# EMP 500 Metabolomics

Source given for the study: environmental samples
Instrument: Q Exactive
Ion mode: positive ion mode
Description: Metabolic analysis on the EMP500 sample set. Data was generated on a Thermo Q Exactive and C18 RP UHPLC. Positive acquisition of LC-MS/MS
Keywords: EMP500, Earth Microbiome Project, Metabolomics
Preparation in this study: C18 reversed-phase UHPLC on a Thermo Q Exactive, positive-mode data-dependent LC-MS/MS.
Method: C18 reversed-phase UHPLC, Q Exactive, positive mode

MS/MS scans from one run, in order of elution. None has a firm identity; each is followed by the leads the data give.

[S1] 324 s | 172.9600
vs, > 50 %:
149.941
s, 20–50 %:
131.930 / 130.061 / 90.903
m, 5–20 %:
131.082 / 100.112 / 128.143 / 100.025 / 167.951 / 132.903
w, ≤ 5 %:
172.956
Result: Reads as inorganic or metal-containing ion.

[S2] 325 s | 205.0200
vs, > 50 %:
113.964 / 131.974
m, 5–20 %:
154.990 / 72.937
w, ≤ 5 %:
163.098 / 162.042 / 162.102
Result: Reads as inorganic or metal-containing ion.

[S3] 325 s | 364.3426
vs, > 50 %:
151.097 [C6H15O4+] / 89.060
m, 5–20 %:
133.086 / 80.948 / 73.029 [C3H5O2+] / 57.070 [C4H9+]
w, ≤ 5 %:
107.070 [C4H11O3+]
Result: [M+NH4]+ of C20H42O4; a weak lead is 2-[2-(2-tetradecoxyethoxy)ethoxy]ethanol, CCCCCCCCCCCCCCOCCOCCOCCO or something close to it. Likely class: Organooxygen compounds.
Candidates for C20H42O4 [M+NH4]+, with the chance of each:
- 2-[2-(2-tetradecoxyethoxy)ethoxy]ethanol, CCCCCCCCCCCCCCOCCOCCOCCO (0.59)
- other (0.41)

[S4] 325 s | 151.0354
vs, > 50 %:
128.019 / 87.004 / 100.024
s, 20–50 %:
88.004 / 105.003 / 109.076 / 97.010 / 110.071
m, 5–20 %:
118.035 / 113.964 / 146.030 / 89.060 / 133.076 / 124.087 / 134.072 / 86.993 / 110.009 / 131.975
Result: Reads as magnesium adduct ion (MgC5H7N2O2+).

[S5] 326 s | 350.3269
vs, > 50 %:
103.075 [C5H11O2+] / 165.112 [C7H17O4+]
s, 20–50 %:
59.050 [C3H7O+] / 89.060 / 80.948
m, 5–20 %:
133.086 / 82.945 / 57.070 [C4H9+]
w, ≤ 5 %:
151.097
Result: [M+NH4]+ of C19H40O4; a weak lead is 1-[2-[2-(2-methoxyethoxy)ethoxy]ethoxy]dodecane, CCCCCCCCCCCCOCCOCCOCCOC or something close to it.
Candidates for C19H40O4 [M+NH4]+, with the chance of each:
- 1-[2-[2-(2-methoxyethoxy)ethoxy]ethoxy]dodecane, CCCCCCCCCCCCOCCOCCOCCOC (0.63)
- other (0.37)

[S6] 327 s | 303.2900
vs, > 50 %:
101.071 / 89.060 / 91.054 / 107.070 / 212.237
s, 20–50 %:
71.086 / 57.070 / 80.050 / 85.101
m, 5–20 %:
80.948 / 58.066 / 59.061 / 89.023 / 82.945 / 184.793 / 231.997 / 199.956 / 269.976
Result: Ion formula probably C18H39O3+. This ion alone may not settle the call.

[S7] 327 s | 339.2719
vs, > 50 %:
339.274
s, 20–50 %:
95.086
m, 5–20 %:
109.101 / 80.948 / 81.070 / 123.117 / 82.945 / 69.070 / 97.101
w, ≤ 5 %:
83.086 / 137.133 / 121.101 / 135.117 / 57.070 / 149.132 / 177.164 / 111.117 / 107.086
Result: Low-mass fragments fit 149.132 C11H17+, 137.133 C10H17+, 135.117 C10H15+, 123.117 C9H15+, 121.101 C9H13+, 111.117 C8H15+, 109.101 C8H13+, 107.086 C8H11+, 97.101 C7H13+, 95.086 C7H11+, 83.086 C6H11+, 81.070 C6H9+, 69.070 C5H9+, 57.070 C4H9+.

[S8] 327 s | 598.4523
vs, > 50 %:
73.029 [C3H5O2+] / 89.060 [C4H9O2+]
s, 20–50 %:
133.086 [C6H13O3+] / 57.070 [C4H9+] / 80.948
m, 5–20 %:
71.086 [C5H11+] / 85.101 [C6H13+] / 177.112 [C8H17O4+]
w, ≤ 5 %:
271.262 [C17H35O2+] / 598.451 [precursor] / 117.091 [C6H13O2+] / 371.227 / 518.470 / 296.693 / 76.953
Result: Ion formula probably C30H64NO10+.
Candidates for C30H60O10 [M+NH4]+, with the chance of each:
- CCCCCCCCCCCCCC(=O)OCCOCCOCCOCCOCCOCCOCCOCCO (0.16)
- CCCCCCCCCCCCOCCOCCOCCOCCOCCOCCOCCOCCOC(C)=O (0.03)
- other (0.81)

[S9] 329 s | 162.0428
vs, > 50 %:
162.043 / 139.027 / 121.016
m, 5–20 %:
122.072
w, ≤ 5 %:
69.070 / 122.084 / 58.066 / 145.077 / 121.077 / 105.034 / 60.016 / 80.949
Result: Reads as calcium adduct ion (CaC2H10N4O2+).

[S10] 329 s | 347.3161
vs, > 50 %:
89.060 / 80.948
s, 20–50 %:
57.071 [C4H9+] / 71.086 [C5H11+] / 151.097 [C6H15O4+]
m, 5–20 %:
85.101 [C6H13+] / 133.086 / 82.945 / 103.043 / 330.912 / 59.050 [C3H7O+] / 72.953
Result: [M+H]+ of C20H42O4; a weak lead is 2-[2-(2-tetradecoxyethoxy)ethoxy]ethanol, CCCCCCCCCCCCCCOCCOCCOCCO or something close to it. Likely class: Organooxygen compounds.
Candidates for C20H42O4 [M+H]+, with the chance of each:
- 2-[2-(2-tetradecoxyethoxy)ethoxy]ethanol, CCCCCCCCCCCCCCOCCOCCOCCO (0.68)
- other (0.32)

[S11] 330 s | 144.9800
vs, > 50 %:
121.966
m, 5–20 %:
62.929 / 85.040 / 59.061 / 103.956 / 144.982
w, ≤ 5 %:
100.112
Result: Reads as inorganic or metal-containing ion. This scan alone may not settle the call.

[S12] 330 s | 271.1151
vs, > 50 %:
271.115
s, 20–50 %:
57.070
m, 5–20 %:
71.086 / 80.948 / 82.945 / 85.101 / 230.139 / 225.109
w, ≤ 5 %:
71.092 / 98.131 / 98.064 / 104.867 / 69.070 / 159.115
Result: Reads as inorganic or metal-containing ion. This scan alone may not settle the call.

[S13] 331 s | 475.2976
vs, > 50 %:
363.172 [C20H28O4P+] / 307.109 [C16H20O4P+] / 251.047 [C12H12O4P+]
m, 5–20 %:
57.070 [C4H9+] / 419.236 [C24H36O4P+ (loss of C4H8)] / 364.177 / 308.113
w, ≤ 5 %:
252.049 / 80.948
Result: Ion C28H44O4P+, likely [M+H]+ of C28H43O4P; structure open. Likely class: Organic phosphoric acids and derivatives.
Candidates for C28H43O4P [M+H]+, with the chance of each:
- bis(2,4-ditert-butylphenyl) hydrogen phosphate, CC(C)(C)c1ccc(OP(=O)(O)Oc2ccc(C(C)(C)C)cc2C(C)(C)C)c(C(C)(C)C)c1 (0.30)
- bis(2,6-ditert-butylphenyl) hydrogen phosphate, CC(C)(C)c1cccc(C(C)(C)C)c1OP(=O)(O)Oc1c(C(C)(C)C)cccc1C(C)(C)C (0.07)
- CC(C)(C)CC(C)(C)c1ccc(OP(=O)(O)Oc2ccc(C(C)(C)CC(C)(C)C)cc2)cc1 (0.04)
- bis(3,5-ditert-butylphenyl) hydrogen phosphate, CC(C)(C)c1cc(OP(=O)(O)Oc2cc(C(C)(C)C)cc(C(C)(C)C)c2)cc(C(C)(C)C)c1 (0.03)
- other (0.56)

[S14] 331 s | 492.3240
vs, > 50 %:
363.173 [C20H28O4P+] / 307.109 [C16H20O4P+]
s, 20–50 %:
251.047 [C12H12O4P+] / 419.235 [C24H36O4P+ (loss of C4H11N)]
m, 5–20 %:
475.297 [C28H44O4P+ (loss of NH3)] / 364.176 / 80.948 / 57.070 [C4H9+]
w, ≤ 5 %:
420.239 / 308.112 / 82.945 / 256.820 / 252.051
Result: Tentatively bis(2,4-ditert-butylphenyl) hydrogen phosphate, CC(C)(C)c1ccc(OP(=O)(O)Oc2ccc(C(C)(C)C)cc2C(C)(C)C)c(C(C)(C)C)c1 (C28H43O4P, [M+NH4]+). Likely class: Organic phosphoric acids and derivatives.
Candidates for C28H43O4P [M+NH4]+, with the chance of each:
- bis(2,4-ditert-butylphenyl) hydrogen phosphate, CC(C)(C)c1ccc(OP(=O)(O)Oc2ccc(C(C)(C)C)cc2C(C)(C)C)c(C(C)(C)C)c1 (0.64)
- bis(2,6-ditert-butylphenyl) hydrogen phosphate, CC(C)(C)c1cccc(C(C)(C)C)c1OP(=O)(O)Oc1c(C(C)(C)C)cccc1C(C)(C)C (0.04)
- bis(3,5-ditert-butylphenyl) hydrogen phosphate, CC(C)(C)c1cc(OP(=O)(O)Oc2cc(C(C)(C)C)cc(C(C)(C)C)c2)cc(C(C)(C)C)c1 (0.03)
- other (0.29)

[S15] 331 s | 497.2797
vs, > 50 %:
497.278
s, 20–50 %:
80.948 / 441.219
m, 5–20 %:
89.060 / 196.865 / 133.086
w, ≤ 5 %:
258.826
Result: Ion formula probably C24H41N4O5S+. This scan alone may not settle the call.

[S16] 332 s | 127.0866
vs, > 50 %:
127.087 [precursor] / 59.061 [C2H7N2+ (loss of C4H4O)]
s, 20–50 %:
85.040 [C3H5N2O+ (loss of C3H6)] / 85.076 [C4H9N2+ (loss of C2H2O)] / 84.960 / 69.034 [C4H5O+ (loss of C2H6N2)]
m, 5–20 %:
99.092 [C5H11N2+ (loss of CO)] / 68.050 [C4H6N+ (loss of C2H5NO)] / 86.060 [C4H8NO+ (loss of C2H3N)] / 86.097 / 82.065 [C5H8N+ (loss of CH3NO)] / 84.045 [C4H6NO+ (loss of C2H5N)] / 109.029 / 85.065 [C5H9O+ (loss of CH2N2)] / 109.076 [C6H9N2+ (loss of H2O)] / 110.060 [C6H8NO+ (loss of NH3)] / 58.066 [C3H8N+ (loss of C3H3NO)]
w, ≤ 5 %:
104.908
Result: Ion C6H11N2O+, likely [M+H]+ of C6H10N2O; structure open.
Candidates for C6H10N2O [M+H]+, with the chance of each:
- 2,4-dimethyl-4,5-dihydro-1H-pyrimidin-6-one, CC1=NC(C)CC(=O)N1 (0.41)
- 2,5-dimethyl-4,5-dihydro-1H-pyrimidin-6-one, CC1=NCC(C)C(=O)N1 (0.12)
- 2-methyl-1,4,5,6-tetrahydro-1,3-diazepin-7-one, CC1=NCCCC(=O)N1 (0.04)
- other (0.43)

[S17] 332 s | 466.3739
vs, > 50 %:
89.060 / 133.086 / 73.029 [C3H5O2+]
s, 20–50 %:
239.150 [C10H23O6+] / 57.070 [C4H9+] / 80.948 / 71.086 [C5H11+]
m, 5–20 %:
421.352 [C23H49O6+ (loss of CH3NO)] / 85.101 [C6H13+] / 177.112
w, ≤ 5 %:
174.149 [C9H20NO2+] / 151.097 [C6H15O4+] / 82.945 / 101.071 / 73.065 / 177.128
Result: [M+NH4]+ of C24H48O7; a weak lead is CCCCCCCCCCCCCOCCOCCOCCOCCOCC(=O)OC or something close to it. Likely class: Carboxylic acids and derivatives. This scan alone may not settle the call.
Candidates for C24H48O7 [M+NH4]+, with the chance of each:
- CCCCCCCCCCCCCOCCOCCOCCOCCOCC(=O)OC (0.52)
- CCCCCCCCCCCCCOCCOCCOCCOCCOCCC(=O)O (0.16)
- other (0.32)

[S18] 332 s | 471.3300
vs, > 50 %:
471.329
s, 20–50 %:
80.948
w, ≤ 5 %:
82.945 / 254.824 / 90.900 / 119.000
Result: Ion formula probably C24H48NaO7+. This ion alone may not settle the call.

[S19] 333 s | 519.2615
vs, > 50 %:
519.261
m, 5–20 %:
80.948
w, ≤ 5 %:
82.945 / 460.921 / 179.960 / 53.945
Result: Ion formula probably C24H40N4NaO5S+. This ion alone may not settle the call.

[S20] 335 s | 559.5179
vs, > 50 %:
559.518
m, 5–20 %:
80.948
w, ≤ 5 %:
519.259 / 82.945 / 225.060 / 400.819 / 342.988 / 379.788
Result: The ion is C34H68N2NaO2+. This ion alone may not settle the call.

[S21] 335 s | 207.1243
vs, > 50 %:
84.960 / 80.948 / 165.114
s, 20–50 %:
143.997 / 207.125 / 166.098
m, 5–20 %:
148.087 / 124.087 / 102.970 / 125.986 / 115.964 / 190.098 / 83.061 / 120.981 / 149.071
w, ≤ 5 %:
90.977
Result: The ion is C10H15N4O+. This scan alone may not settle the call. Much of the strong signal is not assigned to this ion.

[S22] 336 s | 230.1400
vs, > 50 %:
230.141 [precursor]
s, 20–50 %:
189.114 [C10H13N4+ (loss of C2H3N)] / 148.087 [C8H10N3+ (loss of C4H6N2)]
m, 5–20 %:
149.072 / 190.098
w, ≤ 5 %:
107.061 [C6H7N2+] / 172.088 [C10H10N3+ (loss of C2H6N2)] / 82.066 [C5H8N+] / 211.127 / 202.116 / 60.946 / 81.078 / 85.872
Result: Ion formula probably C12H16N5+.

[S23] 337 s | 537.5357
vs, > 50 %:
282.279 [C18H36NO+]
s, 20–50 %:
281.295 [C18H37N2+] / 299.305 [C18H39N2O+]
m, 5–20 %:
497.280 / 283.284 / 537.538 [precursor]
w, ≤ 5 %:
80.948
Result: [M+H]+ of C34H68N2O2; a weak lead is N-[2-(hexadecanoylamino)ethyl]hexadecanamide, CCCCCCCCCCCCCCCC(=O)NCCNC(=O)CCCCCCCCCCCCCCC or something close to it. Likely class: Fatty Acyls.
Candidates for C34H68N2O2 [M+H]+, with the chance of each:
- N-[2-(hexadecanoylamino)ethyl]hexadecanamide, CCCCCCCCCCCCCCCC(=O)NCCNC(=O)CCCCCCCCCCCCCCC (0.68)
- other (0.32)

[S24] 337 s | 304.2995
vs, > 50 %:
304.300 [precursor]
s, 20–50 %:
101.071 / 91.054 [C7H7+]
m, 5–20 %:
212.238 [C14H30N+ (loss of C7H8)] / 80.050 [C5H6N+] / 59.061 / 58.066 [C3H8N+] / 80.948
w, ≤ 5 %:
60.045 / 90.977 / 57.070 [C4H9+] / 82.945 / 113.060 / 290.189 / 122.971 / 276.175 / 73.950 / 102.074
Result: [M]+ of C21H38N; probably Benzododecinium, CCCCCCCCCCCC[N+](C)(C)Cc1ccccc1 or a near isomer. Likely class: Benzene and substituted derivatives.
Candidates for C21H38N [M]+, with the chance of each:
- Benzododecinium, CCCCCCCCCCCC[N+](C)(C)Cc1ccccc1 (0.71)
- other (0.29)

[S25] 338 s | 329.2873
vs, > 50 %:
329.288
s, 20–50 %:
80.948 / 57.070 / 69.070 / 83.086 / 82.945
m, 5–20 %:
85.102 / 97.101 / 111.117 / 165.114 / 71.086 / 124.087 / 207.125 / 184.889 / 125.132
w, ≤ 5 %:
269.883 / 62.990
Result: Low-mass fragments fit 125.132 C9H17+, 124.087 C6H10N3+, 111.117 C8H15+, 97.101 C7H13+, 85.102 C6H13+, 83.086 C6H11+, 71.086 C5H11+, 69.070 C5H9+, 57.070 C4H9+.
